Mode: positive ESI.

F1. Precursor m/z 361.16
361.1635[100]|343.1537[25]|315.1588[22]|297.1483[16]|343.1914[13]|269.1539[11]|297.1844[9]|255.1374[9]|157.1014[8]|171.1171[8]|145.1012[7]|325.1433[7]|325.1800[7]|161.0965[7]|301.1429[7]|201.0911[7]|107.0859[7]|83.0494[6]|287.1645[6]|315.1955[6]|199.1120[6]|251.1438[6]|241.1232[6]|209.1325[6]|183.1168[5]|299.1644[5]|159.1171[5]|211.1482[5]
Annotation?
By mass alone: 171.1171 C13H15+, 159.1171 C12H15+, 157.1014 C12H13+, 107.0859 C8H11+, 83.0494 C5H7O+. Formula: undetermined. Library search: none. RT = 409 s

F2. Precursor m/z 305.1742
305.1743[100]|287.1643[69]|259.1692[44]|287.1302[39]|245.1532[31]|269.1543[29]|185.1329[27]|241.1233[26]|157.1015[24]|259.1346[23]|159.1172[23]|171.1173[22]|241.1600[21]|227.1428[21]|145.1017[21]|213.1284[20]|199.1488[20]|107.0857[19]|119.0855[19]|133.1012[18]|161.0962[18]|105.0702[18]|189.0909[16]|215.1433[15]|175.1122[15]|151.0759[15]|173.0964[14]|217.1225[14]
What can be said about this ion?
By mass alone: 171.1173 C13H15+, 159.1172 C12H15+, 157.1015 C12H13+, 151.0759 C9H11O2+, 133.1012 C10H13+, 119.0855 C9H11+, 107.0857 C8H11+, 105.0702 C8H9+. Formula: undetermined. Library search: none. RT = 410 s

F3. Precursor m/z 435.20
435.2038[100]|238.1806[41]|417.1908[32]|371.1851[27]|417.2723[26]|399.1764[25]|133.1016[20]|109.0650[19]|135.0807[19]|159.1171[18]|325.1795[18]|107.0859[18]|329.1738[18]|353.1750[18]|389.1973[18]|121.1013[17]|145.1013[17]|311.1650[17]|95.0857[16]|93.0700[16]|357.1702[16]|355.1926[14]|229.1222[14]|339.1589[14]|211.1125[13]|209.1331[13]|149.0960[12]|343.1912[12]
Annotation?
By mass alone: 159.1171 C12H15+, 149.0960 C10H13O+, 135.0807 C9H11O+, 133.1016 C10H13+, 121.1013 C9H13+, 109.0650 C7H9O+, 107.0859 C8H11+, 95.0857 C7H11+, 93.0700 C7H9+. Formula: undetermined. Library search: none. RT = 413 s

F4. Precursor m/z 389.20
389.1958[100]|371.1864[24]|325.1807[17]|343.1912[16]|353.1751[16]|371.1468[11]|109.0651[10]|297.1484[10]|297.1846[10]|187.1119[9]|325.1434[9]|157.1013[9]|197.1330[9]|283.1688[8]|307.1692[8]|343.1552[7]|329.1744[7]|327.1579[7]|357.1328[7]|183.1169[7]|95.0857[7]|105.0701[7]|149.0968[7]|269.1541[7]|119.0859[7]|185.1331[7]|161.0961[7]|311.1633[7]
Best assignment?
Likely metal adduct ion. Confidence 0.61. RT = 414 s

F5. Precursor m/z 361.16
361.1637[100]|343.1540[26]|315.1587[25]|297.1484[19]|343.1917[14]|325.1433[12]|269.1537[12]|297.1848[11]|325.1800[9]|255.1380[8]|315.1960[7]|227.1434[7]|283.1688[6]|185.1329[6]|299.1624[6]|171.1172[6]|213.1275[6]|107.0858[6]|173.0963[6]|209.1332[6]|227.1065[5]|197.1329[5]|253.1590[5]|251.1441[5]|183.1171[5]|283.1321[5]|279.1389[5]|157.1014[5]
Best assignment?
By mass alone: 171.1172 C13H15+, 157.1014 C12H13+, 107.0858 C8H11+. Formula: undetermined. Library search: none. RT = 415 s

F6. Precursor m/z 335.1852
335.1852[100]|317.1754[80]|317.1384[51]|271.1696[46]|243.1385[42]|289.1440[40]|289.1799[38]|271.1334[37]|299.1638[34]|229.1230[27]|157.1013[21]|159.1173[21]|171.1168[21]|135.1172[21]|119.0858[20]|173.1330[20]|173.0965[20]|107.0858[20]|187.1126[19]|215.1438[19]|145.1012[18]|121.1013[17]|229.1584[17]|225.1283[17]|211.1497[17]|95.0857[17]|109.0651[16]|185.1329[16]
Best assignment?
By mass alone: 173.1330 C13H17+, 171.1168 C13H15+, 159.1173 C12H15+, 157.1013 C12H13+, 135.1172 C10H15+, 121.1013 C9H13+, 119.0858 C9H11+, 109.0651 C7H9O+, 107.0858 C8H11+, 95.0857 C7H11+. Formula: undetermined. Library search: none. RT = 415 s

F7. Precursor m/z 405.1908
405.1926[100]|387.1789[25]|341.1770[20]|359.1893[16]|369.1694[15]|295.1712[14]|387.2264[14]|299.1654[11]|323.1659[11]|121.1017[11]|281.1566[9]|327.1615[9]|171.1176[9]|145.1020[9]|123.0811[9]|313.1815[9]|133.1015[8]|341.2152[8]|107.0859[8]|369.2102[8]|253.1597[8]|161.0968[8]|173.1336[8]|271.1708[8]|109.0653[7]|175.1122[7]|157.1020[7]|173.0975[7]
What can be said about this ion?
By mass alone: 171.1176 C13H15+, 157.1020 C12H13+, 133.1015 C10H13+, 123.0811 C8H11O+, 121.1017 C9H13+, 109.0653 C7H9O+, 107.0859 C8H11+. Formula: undetermined. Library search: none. RT = 417 s

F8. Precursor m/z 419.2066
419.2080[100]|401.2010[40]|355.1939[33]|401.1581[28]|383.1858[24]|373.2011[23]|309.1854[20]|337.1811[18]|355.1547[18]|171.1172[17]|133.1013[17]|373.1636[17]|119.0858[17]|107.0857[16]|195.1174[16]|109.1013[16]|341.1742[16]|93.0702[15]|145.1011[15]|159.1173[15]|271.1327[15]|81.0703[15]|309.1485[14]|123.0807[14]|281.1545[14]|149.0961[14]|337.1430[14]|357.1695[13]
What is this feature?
By mass alone: 171.1172 C13H15+, 159.1173 C12H15+, 149.0961 C10H13O+, 133.1013 C10H13+, 123.0807 C8H11O+, 119.0858 C9H11+, 109.1013 C8H13+, 107.0857 C8H11+, 93.0702 C7H9+, 81.0703 C6H9+. Formula: undetermined. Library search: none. RT = 419 s

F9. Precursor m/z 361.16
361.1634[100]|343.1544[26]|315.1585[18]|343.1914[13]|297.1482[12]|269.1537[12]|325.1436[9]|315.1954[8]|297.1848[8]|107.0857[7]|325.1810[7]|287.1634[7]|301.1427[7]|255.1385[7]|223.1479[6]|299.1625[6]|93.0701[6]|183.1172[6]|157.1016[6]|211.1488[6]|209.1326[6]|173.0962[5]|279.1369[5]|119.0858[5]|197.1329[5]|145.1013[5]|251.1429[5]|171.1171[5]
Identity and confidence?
By mass alone: 171.1171 C13H15+, 157.1016 C12H13+, 119.0858 C9H11+, 107.0857 C8H11+, 93.0701 C7H9+. Formula: undetermined. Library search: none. RT = 421 s

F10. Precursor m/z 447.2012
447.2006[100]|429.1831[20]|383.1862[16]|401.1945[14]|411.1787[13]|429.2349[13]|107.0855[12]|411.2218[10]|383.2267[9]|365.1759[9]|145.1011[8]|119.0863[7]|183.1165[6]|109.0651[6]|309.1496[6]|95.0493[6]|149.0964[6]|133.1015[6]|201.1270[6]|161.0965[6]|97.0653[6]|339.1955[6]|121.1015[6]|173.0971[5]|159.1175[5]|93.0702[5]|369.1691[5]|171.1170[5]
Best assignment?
By mass alone: 171.1170 C13H15+, 159.1175 C12H15+, 149.0964 C10H13O+, 133.1015 C10H13+, 121.1015 C9H13+, 119.0863 C9H11+, 109.0651 C7H9O+, 107.0855 C8H11+, 97.0653 C6H9O+, 95.0493 C6H7O+, 93.0702 C7H9+. Formula: undetermined. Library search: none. RT = 423 s

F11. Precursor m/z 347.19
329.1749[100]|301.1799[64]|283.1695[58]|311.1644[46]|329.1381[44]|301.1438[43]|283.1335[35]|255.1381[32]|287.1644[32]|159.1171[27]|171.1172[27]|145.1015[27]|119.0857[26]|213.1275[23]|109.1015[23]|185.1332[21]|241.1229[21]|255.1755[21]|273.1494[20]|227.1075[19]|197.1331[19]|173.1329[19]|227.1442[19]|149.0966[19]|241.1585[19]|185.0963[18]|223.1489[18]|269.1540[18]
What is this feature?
By mass alone: 173.1329 C13H17+, 171.1172 C13H15+, 159.1171 C12H15+, 149.0966 C10H13O+, 119.0857 C9H11+, 109.1015 C8H13+. Formula: undetermined. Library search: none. RT = 423 s

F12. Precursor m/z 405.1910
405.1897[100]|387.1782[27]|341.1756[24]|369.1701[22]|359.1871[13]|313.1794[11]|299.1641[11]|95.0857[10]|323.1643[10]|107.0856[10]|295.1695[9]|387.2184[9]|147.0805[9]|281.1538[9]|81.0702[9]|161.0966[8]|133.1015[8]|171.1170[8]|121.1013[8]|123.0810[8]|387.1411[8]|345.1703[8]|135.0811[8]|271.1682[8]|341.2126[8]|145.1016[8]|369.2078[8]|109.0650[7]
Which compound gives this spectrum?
By mass alone: 171.1170 C13H15+, 135.0811 C9H11O+, 133.1015 C10H13+, 123.0810 C8H11O+, 121.1013 C9H13+, 109.0650 C7H9O+, 107.0856 C8H11+, 95.0857 C7H11+, 81.0702 C6H9+. Formula: undetermined. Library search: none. RT = 424 s

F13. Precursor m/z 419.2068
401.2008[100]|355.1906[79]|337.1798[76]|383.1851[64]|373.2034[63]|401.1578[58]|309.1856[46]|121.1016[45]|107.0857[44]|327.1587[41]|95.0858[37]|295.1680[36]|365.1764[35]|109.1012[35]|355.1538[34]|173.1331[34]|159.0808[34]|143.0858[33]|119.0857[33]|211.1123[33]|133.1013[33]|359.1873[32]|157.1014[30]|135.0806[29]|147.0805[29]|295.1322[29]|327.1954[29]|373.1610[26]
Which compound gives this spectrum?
By mass alone: 173.1331 C13H17+, 157.1014 C12H13+, 143.0858 C11H11+, 135.0806 C9H11O+, 133.1013 C10H13+, 121.1016 C9H13+, 119.0857 C9H11+, 109.1012 C8H13+, 107.0857 C8H11+, 95.0858 C7H11+. Formula: undetermined. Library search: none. RT = 425 s

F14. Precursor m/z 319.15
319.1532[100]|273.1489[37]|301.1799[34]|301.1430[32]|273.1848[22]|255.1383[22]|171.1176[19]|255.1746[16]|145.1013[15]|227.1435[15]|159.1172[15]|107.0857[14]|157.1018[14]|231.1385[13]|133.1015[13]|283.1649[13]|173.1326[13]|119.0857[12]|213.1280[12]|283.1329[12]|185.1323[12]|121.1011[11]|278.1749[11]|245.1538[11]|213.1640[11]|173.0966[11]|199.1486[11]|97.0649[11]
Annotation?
By mass alone: 173.1326 C13H17+, 171.1176 C13H15+, 157.1018 C12H13+, 133.1015 C10H13+, 121.1011 C9H13+, 119.0857 C9H11+, 107.0857 C8H11+, 97.0649 C6H9O+. Formula: undetermined. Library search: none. RT = 425 s

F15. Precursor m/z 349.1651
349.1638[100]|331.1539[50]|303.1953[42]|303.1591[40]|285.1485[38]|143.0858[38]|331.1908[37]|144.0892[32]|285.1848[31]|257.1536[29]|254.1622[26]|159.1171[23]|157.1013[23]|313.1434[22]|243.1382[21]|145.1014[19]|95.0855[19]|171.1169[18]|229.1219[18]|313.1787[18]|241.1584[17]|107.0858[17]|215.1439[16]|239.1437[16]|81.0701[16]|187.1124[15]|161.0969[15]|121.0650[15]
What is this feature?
By mass alone: 171.1169 C13H15+, 159.1171 C12H15+, 157.1013 C12H13+, 143.0858 C11H11+, 121.0650 C8H9O+, 107.0858 C8H11+, 95.0855 C7H11+, 81.0701 C6H9+. Formula: undetermined. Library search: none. RT = 428 s

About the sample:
Source given for the study: environmental samples
MS platform: Q Exactive
Material: seawater dissolved organic matter
Extract: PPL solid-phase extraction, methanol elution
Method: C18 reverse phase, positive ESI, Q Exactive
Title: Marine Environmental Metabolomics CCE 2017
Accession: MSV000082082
